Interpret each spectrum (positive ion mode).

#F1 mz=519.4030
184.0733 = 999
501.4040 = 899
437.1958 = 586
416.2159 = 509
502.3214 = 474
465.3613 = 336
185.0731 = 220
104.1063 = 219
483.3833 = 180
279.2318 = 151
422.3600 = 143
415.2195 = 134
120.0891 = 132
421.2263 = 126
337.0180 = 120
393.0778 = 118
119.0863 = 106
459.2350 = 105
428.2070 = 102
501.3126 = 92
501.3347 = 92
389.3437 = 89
Mass differences fit 2 H2O to 483.3833. By mass alone: 119.0863 C9H11+, 104.1063 C5H14NO+. Formula: undetermined. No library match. Observed at 1.2 min.

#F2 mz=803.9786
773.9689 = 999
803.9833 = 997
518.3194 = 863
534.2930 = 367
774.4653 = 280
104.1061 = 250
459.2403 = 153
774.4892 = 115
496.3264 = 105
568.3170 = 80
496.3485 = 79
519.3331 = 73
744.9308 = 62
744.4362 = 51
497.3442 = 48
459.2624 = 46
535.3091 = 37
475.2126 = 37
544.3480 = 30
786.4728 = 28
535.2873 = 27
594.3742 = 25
Mass differences fit CH2O to 773.9689. By mass alone: 104.1061 C5H14NO+. Formula: undetermined. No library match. Observed at 1.6 min.

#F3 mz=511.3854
184.0736 = 999 = C5H15NO4P+
493.3485 = 374
185.0766 = 303
104.1074 = 128 = C5H14NO+
125.0004 = 41 = C2H6O4P+
328.2943 = 40
105.1101 = 39
509.7347 = 34
86.0976 = 30
Likely formula C25H52NO6P ([M+NH4]+, ion C25H56N2O6P+). Likely class: Glycerophospholipids. Observed at 1.9 min.

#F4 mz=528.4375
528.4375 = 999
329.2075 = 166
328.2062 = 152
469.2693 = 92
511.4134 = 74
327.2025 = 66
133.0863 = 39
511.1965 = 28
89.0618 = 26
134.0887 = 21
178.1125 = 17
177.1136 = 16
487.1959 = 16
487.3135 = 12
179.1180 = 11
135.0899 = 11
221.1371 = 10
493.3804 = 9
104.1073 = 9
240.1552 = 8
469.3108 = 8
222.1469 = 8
Tentative composition C27H60NO8+. What was isolated is the M+2 isotope of that ion. Observed at 2.0 min.

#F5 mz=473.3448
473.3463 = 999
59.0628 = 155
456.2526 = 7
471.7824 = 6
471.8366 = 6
Composition C24H50NaO7+; not identified further. This ion alone may not settle the call. Observed at 1.8 min.

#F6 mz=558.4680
281.2481 = 999 = C18H33O2+
317.2698 = 700 = C18H37O4+
541.4474 = 515 = C32H61O6+ loss of NH3
558.4706 = 422 = C32H64NO6+ precursor
523.4368 = 378 = C32H59O5+ loss of H2O + NH3
299.2581 = 271 = C18H35O3+
263.2374 = 161 = C18H31O+
505.4279 = 144 = C32H57O4+ loss of 2 H2O + NH3
207.1744 = 132 = C14H23O+
225.1850 = 98 = C14H25O2+
189.1639 = 98 = C14H21+
245.2263 = 91 = C18H29+
417.3047 = 42
127.1117 = 42 = C8H15O+
487.4138 = 31
261.2046 = 29
133.1015 = 28
253.2525 = 25
155.1422 = 22
123.1173 = 21
469.4138 = 20
Tentative composition C32H64NO6+. Observed at 1.9 min.

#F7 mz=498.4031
498.4021 = 999 = C25H56NO8+ precursor
327.2032 = 277 = C14H31O8+
481.3740 = 159 = C25H53O8+ loss of NH3
177.1100 = 45
481.2437 = 44
133.0842 = 44
417.3625 = 34
89.0597 = 31 = C4H9O2+
445.3512 = 28 = C25H49O6+ loss of 2 H2O + NH3
372.9836 = 26
463.3397 = 23
481.3348 = 20
417.3792 = 15
463.3834 = 14
463.1294 = 13
445.3817 = 13
59.0646 = 12
239.1576 = 12
100.1176 = 11
313.2705 = 11
186.0805 = 10
221.1487 = 10
Likely formula C25H52O8 ([M+NH4]+, ion C25H56NO8+). This scan alone may not settle the call. Observed at 1.3 min.
Ranked candidates for C25H52O8 [M+NH4]+: CCCCCCCCCCCOCCOCCOCCOCCOCCOCCOCCO (0.29); CCCCCCCCCC(C)OCCOCCOCCOCCOCCOCCOCCO (in silico) (0.04); none of these (0.67)

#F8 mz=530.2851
389.2678 = 999 = C24H37O4+
281.2468 = 346 = C18H33O2+
518.3167 = 326
471.2498 = 204 = C24H40O7P+ loss of C2H5NO
317.2695 = 192 = C18H37O4+
483.2475 = 146 = C25H40O7P+ loss of CH5NO
513.4112 = 133
299.2571 = 105 = C18H35O3+
459.2502 = 91 = C23H40O7P+ loss of C3H5NO
263.2376 = 82 = C18H31O+
477.3964 = 65
203.1822 = 57
313.2769 = 49
513.3165 = 47
495.3917 = 46
146.9794 = 43
245.2252 = 43 = C18H29+
157.0983 = 41
495.4210 = 40
103.0376 = 35
197.1511 = 34
269.2294 = 33
Tentative composition C26H45NO8P+. Observed at 1.4 min.

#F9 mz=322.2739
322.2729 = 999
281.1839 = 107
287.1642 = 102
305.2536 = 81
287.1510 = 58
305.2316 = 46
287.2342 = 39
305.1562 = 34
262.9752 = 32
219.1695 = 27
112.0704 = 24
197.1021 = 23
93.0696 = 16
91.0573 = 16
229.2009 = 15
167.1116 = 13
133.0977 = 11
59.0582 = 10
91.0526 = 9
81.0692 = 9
Composition C20H36NO2+; not identified further. Observed at 1.9 min.

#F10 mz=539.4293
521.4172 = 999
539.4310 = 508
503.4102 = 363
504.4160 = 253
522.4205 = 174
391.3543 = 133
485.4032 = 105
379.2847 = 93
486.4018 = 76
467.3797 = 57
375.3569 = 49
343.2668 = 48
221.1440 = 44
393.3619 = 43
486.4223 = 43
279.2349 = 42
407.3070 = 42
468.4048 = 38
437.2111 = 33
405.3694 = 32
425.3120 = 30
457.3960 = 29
Mass differences fit H2O to 521.4172, 2 H2O to 503.4102. Formula: undetermined. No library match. Observed at 1.5 min.

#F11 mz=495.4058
495.4045 = 999 = C30H55O5+ precursor
477.3947 = 607 = C30H53O4+ loss of H2O
459.3829 = 287 = C30H51O3+ loss of 2 H2O
441.3745 = 183 = C30H49O2+ loss of 3 H2O
393.3731 = 87 = C26H49O2+
417.3771 = 54
431.3901 = 53 = C29H51O2+ loss of CH2O2 + H2O
317.2559 = 40
423.3664 = 39
335.2607 = 36
442.3372 = 34
477.1833 = 32
184.0703 = 24
437.1846 = 22
477.2346 = 19
478.2094 = 17
319.2622 = 17
119.0883 = 17
361.3102 = 16
147.1202 = 16
460.3515 = 15
478.3288 = 15
Likely formula C30H54O5 ([M+H]+, ion C30H55O5+). Observed at 1.9 min.

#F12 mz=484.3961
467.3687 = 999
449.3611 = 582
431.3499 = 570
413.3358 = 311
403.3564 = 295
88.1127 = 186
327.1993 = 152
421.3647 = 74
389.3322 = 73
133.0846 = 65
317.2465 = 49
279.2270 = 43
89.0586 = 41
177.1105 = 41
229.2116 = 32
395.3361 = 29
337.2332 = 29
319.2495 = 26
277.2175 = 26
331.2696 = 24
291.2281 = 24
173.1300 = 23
Mass differences fit NH3 to 467.3687. By mass alone: 88.1127 C5H14N+. Formula: undetermined. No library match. Observed at 1.1 min.

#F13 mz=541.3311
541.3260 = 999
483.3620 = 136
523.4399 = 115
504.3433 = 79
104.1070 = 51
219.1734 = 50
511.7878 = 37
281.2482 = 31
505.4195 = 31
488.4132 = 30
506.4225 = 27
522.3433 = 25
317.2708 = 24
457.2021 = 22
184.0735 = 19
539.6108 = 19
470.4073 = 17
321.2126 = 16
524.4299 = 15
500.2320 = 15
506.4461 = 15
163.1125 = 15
By mass alone: 163.1125 C11H15O+, 104.1070 C5H14NO+. Formula: undetermined. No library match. Observed at 1.8 min.

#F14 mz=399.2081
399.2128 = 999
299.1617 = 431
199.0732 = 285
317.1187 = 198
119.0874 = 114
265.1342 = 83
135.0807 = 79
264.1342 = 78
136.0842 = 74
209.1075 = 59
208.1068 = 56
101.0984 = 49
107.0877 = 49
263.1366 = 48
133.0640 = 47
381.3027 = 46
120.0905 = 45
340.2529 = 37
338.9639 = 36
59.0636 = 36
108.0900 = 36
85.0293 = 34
By mass alone: 135.0807 C9H11O+, 85.0293 C4H5O2+. Formula: undetermined. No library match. Observed at 1.2 min.

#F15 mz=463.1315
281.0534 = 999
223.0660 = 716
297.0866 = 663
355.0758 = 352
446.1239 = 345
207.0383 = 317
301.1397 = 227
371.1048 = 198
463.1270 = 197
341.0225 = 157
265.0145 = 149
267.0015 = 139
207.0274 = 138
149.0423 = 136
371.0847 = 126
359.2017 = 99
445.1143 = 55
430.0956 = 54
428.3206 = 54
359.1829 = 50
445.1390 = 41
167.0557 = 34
Likely siloxane background ion. Observed at 2.0 min.

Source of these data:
Run type: pooled QC
Study: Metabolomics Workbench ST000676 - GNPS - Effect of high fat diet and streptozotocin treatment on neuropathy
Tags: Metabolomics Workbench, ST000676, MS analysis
